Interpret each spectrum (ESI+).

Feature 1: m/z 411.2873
strong (>30%): 75.044 [C3H7O2+] 113.000 [CH6O4P+]
medium (5-30%): 57.034 [C3H5O+] 57.070 [C4H9+] 71.086 [C5H11+] 85.101 [C6H13+]
weak (<5%): 80.948
Call: Tentatively mlpa(O-16:0), CCCCCCCCCCCCCCCCOCC(O)COP(=O)(O)OC or a related isomer (C20H43O6P, [M+H]+). Class: Glycerophospholipids. It comes off at 5.9 min.
Candidates for C20H43O6P [M+H]+, with the chance of each: mlpa(O-16:0), CCCCCCCCCCCCCCCCOCC(O)COP(=O)(O)OC: 0.64 | other: 0.36

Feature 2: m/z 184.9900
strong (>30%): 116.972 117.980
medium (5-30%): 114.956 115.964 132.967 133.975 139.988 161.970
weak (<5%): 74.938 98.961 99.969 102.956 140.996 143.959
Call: Likely inorganic or metal-containing ion. It comes off at 6.2 min.

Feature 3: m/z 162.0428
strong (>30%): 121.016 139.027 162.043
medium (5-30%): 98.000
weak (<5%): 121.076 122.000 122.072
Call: Likely calcium adduct ion: CaC2H10N4O2+. It comes off at 6.0 min.

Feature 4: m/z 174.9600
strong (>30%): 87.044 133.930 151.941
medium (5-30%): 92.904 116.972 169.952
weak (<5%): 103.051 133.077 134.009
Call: Likely inorganic or metal-containing ion. It comes off at 6.1 min.

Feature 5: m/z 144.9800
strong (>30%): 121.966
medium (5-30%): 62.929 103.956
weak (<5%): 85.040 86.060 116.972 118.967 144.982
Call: Likely inorganic or metal-containing ion. This scan alone may not settle the call. It comes off at 6.2 min.

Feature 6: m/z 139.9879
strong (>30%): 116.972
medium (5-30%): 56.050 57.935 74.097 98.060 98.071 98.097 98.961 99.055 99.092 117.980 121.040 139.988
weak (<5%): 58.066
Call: Likely nickel adduct ion: NiC4H6N2+. It comes off at 6.1 min.

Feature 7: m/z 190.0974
strong (>30%): 107.061 [C6H7N2+ (loss of C4H5NO)] 125.071 [C6H9N2O+ (loss of C4H3N)] 190.097 [precursor]
medium (5-30%): 84.044 [C4H6NO+] 122.964 123.972 128.020 148.087 [C8H10N3+ (loss of C2H2O)] 149.108 150.055 150.066 [C7H8N3O+ (loss of C3H4)]
weak (<5%): 66.034 [C4H4N+] 143.068 167.962
Call: Ion C10H12N3O+, likely [M+H]+ of C10H11N3O; structure open. It comes off at 6.2 min.
Candidates for C10H11N3O [M+H]+, with the chance of each: Cc1cc(C)n2c(=O)cc(C)nc2n1 (in silico): 0.20 | other: 0.80

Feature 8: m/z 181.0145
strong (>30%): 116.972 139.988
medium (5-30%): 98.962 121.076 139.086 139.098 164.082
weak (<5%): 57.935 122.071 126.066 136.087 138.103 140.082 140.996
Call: Likely inorganic or metal-containing ion. This scan alone may not settle the call. It comes off at 6.1 min.

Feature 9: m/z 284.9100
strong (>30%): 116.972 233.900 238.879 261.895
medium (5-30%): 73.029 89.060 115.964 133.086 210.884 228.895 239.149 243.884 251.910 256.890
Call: Likely inorganic or metal-containing ion. It comes off at 6.2 min.

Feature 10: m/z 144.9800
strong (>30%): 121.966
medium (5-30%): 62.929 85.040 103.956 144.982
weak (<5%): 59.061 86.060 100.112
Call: Likely inorganic or metal-containing ion. This scan alone may not settle the call. It comes off at 6.1 min.

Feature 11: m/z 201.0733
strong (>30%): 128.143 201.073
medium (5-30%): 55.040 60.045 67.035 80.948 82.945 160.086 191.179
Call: Tentative composition C8H10N4NaO+. Another ion of the same compound would help confirm this. It comes off at 6.1 min.

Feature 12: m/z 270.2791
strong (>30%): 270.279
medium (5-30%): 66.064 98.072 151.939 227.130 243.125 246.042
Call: Tentative composition C17H36NO+. This scan alone may not settle the call. It comes off at 6.0 min.

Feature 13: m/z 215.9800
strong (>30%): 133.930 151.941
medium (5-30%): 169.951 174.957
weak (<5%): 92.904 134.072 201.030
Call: Likely inorganic or metal-containing ion. It comes off at 6.2 min.

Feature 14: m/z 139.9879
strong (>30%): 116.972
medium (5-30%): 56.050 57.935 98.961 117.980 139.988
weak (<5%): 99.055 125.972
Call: Likely inorganic or metal-containing ion. This scan alone may not settle the call. It comes off at 6.3 min.

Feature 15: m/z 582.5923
strong (>30%): 281.295 [C18H37N2+] 282.279 [C18H36NO+]
medium (5-30%): 80.948 283.284 299.305 [C18H39N2O+] 537.538 [C34H69N2O2+ (loss of C2H7N)]
weak (<5%): 57.071 73.029 577.918
Call: Tentative composition C36H76N3O2+. It comes off at 5.9 min.
Candidates for C36H72N2O2 [M+NH4]+, with the chance of each: N-[2-(hexadecanoylamino)ethyl]octadecanamide, CCCCCCCCCCCCCCCCCC(=O)NCCNC(=O)CCCCCCCCCCCCCCC: 0.16 | other: 0.84

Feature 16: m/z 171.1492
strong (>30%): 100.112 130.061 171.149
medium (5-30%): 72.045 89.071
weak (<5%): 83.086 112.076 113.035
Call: Ion C9H19N2O+, likely [M+H]+ of C9H18N2O; structure open. It comes off at 6.0 min.

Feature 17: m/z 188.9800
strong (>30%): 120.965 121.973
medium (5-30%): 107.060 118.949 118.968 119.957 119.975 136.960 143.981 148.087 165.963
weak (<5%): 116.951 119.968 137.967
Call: Likely inorganic or metal-containing ion. It comes off at 6.3 min.

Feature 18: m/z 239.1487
strong (>30%): 89.060 [C4H9O2+]
medium (5-30%): 73.029 [C3H5O2+] 133.086 [C6H13O3+] 195.123 [C8H19O5+ (loss of C2H4O)]
weak (<5%): 83.944 87.044 [C4H7O2+] 190.966
Call: [M+H]+ of C10H22O6, probably pentaethylene glycol, OCCOCCOCCOCCOCCO. Class: Organooxygen compounds. It comes off at 6.2 min.
Candidates for C10H22O6 [M+H]+, with the chance of each: pentaethylene glycol, OCCOCCOCCOCCOCCO: 0.88 | other: 0.12

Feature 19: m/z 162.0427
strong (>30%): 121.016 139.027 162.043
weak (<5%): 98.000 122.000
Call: Likely calcium adduct ion: CaC2H10N4O2+. It comes off at 6.2 min.

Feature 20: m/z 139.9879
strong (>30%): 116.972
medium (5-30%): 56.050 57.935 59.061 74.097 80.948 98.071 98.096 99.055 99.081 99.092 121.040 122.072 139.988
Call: Likely nickel adduct ion: NiC4H6N2+. It comes off at 5.9 min.

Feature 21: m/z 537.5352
strong (>30%): 281.295 [C18H37N2+] 282.279 [C18H36NO+]
medium (5-30%): 283.282 299.305 [C18H39N2O+]
weak (<5%): 537.534 [precursor]
Call: Tentatively N-[2-(hexadecanoylamino)ethyl]hexadecanamide, CCCCCCCCCCCCCCCC(=O)NCCNC(=O)CCCCCCCCCCCCCCC or a related isomer (C34H68N2O2, [M+H]+). Class: Fatty Acyls. It comes off at 6.0 min.
Candidates for C34H68N2O2 [M+H]+, with the chance of each: N-[2-(hexadecanoylamino)ethyl]hexadecanamide, CCCCCCCCCCCCCCCC(=O)NCCNC(=O)CCCCCCCCCCCCCCC: 0.68 | other: 0.32

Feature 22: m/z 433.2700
strong (>30%): 80.948 433.269 [precursor]
medium (5-30%): 82.945 89.060 [C4H9O2+] 133.086 [C6H13O3+] 134.982 [CH5NaO4P+] 148.076 339.288 [C19H40NaO3+ (loss of CH3O3P)]
weak (<5%): 60.032 191.111 269.157 313.366
Call: Ion C20H43NaO6P+, likely [M+Na]+ of C20H43O6P; structure open. It comes off at 5.8 min.
Candidates for C20H43O6P [M+Na]+, with the chance of each: mlpa(O-16:0), CCCCCCCCCCCCCCCCOCC(O)COP(=O)(O)OC: 0.48 | 2,3-dioctoxypropyl methyl hydrogen phosphate, CCCCCCCCOCC(COP(=O)(O)OC)OCCCCCCCC: 0.05 | other: 0.47

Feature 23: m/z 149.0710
strong (>30%): 149.071 [precursor]
medium (5-30%): 68.050 [C4H6N+ (loss of C4H3NO)] 142.035
weak (<5%): 52.949 109.076 127.050
Call: Ion C8H9N2O+, likely [M+H]+ of C8H8N2O; structure open. It comes off at 6.2 min.

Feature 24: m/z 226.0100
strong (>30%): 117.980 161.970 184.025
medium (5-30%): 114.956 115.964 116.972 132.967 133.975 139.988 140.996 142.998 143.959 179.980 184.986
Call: Likely inorganic or metal-containing ion. It comes off at 6.2 min.

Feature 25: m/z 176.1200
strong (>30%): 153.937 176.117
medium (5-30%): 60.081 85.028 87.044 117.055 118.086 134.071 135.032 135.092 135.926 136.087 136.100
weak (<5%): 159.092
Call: By mass alone: 159.092 C10H11N2+, 135.092 C8H11N2+, 60.081 C3H10N+. It comes off at 5.9 min.

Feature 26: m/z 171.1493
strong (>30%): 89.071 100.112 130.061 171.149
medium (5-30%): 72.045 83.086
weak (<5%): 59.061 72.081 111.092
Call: Ion C9H19N2O+, likely [M+H]+ of C9H18N2O; structure open. It comes off at 5.8 min.

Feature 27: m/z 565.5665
strong (>30%): 281.295 [C18H37N2+] 282.279 [C18H36NO+] 309.325 [C20H41N2+] 310.309 [C20H40NO+]
medium (5-30%): 283.282 299.305 [C18H39N2O+] 311.314 327.337 [C20H43N2O+] 565.561 [precursor]
weak (<5%): 94.009 108.906 149.022 466.149 466.225
Call: Likely N-[2-(hexadecanoylamino)ethyl]octadecanamide, CCCCCCCCCCCCCCCCCC(=O)NCCNC(=O)CCCCCCCCCCCCCCC or a close isomer (C36H72N2O2, [M+H]+). Class: Fatty Acyls. It comes off at 6.2 min.
Candidates for C36H72N2O2 [M+H]+, with the chance of each: N-[2-(hexadecanoylamino)ethyl]octadecanamide, CCCCCCCCCCCCCCCCCC(=O)NCCNC(=O)CCCCCCCCCCCCCCC: 0.73 | other: 0.27

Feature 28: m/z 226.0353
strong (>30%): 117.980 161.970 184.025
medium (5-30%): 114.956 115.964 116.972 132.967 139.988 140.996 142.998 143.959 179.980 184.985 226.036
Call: Likely inorganic or metal-containing ion. It comes off at 6.1 min.

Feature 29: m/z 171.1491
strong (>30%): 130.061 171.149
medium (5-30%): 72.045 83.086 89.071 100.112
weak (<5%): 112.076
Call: Ion C9H19N2O+, likely [M+H]+ of C9H18N2O; structure open. It comes off at 6.2 min.

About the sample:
Source given for the study: environmental samples
Acquired on: Q Exactive
Preparation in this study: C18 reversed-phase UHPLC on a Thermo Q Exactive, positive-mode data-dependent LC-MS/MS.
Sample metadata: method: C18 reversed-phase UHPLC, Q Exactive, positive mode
Title: EMP 500 Metabolomics
MassIVE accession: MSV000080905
